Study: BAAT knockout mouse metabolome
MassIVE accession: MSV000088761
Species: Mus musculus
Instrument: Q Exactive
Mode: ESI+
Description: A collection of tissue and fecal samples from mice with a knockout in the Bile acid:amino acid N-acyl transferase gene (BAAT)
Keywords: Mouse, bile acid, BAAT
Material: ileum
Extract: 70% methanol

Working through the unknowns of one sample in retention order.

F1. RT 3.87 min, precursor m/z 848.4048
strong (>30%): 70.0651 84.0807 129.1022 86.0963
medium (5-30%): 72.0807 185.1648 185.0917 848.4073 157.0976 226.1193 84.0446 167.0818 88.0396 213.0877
By mass alone: 167.0818 C8H11N2O2+, 129.1022 C6H13N2O+, 88.0396 C3H6NO2+, 86.0963 C5H12N+, 84.0807 C5H10N+, 84.0446 C4H6NO+, 72.0807 C4H10N+, 70.0651 C4H8N+. Commonly read as 86.0963 (leucine or isoleucine immonium), 84.0807 (lysine or pipecolate immonium), 70.0651 (proline immonium), though other structures fit.

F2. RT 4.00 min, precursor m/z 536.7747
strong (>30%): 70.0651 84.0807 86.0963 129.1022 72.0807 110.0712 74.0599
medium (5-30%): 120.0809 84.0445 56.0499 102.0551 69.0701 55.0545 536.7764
By mass alone: 129.1022 C6H13N2O+, 120.0809 C8H10N+, 110.0712 C5H8N3+, 102.0551 C4H8NO2+, 86.0963 C5H12N+, 84.0807 C5H10N+, 84.0445 C4H6NO+, 74.0599 C3H8NO+, 72.0807 C4H10N+, 70.0651 C4H8N+, 69.0701 C5H9+, 56.0499 C3H6N+, 55.0545 C4H7+. Commonly read as 120.0809 (phenylalanine immonium), 110.0712 (histidine immonium), 86.0963 (leucine or isoleucine immonium), though other structures fit.

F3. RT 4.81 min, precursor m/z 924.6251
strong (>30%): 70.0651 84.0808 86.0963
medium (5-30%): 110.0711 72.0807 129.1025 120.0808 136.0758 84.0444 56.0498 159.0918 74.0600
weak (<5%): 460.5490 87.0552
By mass alone: 159.0918 C10H11N2+, 136.0758 C8H10NO+, 129.1025 C6H13N2O+, 120.0808 C8H10N+, 110.0711 C5H8N3+, 86.0963 C5H12N+, 84.0808 C5H10N+, 84.0444 C4H6NO+, 74.0600 C3H8NO+, 72.0807 C4H10N+, 70.0651 C4H8N+, 56.0498 C3H6N+. Commonly read as 136.0758 (tyrosine immonium), 120.0808 (phenylalanine immonium), 110.0711 (histidine immonium), though other structures fit.
